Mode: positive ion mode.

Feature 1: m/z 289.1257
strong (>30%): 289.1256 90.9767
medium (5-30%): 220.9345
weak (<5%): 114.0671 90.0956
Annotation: Composition C11H22NaO7+; not identified further. This ion alone may not settle the call. Elutes at 2.1 min.

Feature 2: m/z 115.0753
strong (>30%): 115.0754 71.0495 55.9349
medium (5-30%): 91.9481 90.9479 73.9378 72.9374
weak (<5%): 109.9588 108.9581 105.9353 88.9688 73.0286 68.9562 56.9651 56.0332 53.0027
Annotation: Main product ions: 73.0286 C3H5O2+, 71.0495 C4H7O+, 53.0027 C3HO+. Composition C6H11O2+; not identified further. Elutes at 3.0 min.

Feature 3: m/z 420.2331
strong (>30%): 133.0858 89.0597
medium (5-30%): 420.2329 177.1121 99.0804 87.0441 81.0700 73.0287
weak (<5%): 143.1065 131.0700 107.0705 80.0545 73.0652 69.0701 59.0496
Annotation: Fragments with one fitting formula: 133.0858 C6H13O3+, 89.0597 C4H9O2+, 87.0441 C4H7O2+. No formula scored well. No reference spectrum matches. Elutes at 3.7 min.

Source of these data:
Source given for the study: environmental samples
Mass spectrometer: Q Exactive
Study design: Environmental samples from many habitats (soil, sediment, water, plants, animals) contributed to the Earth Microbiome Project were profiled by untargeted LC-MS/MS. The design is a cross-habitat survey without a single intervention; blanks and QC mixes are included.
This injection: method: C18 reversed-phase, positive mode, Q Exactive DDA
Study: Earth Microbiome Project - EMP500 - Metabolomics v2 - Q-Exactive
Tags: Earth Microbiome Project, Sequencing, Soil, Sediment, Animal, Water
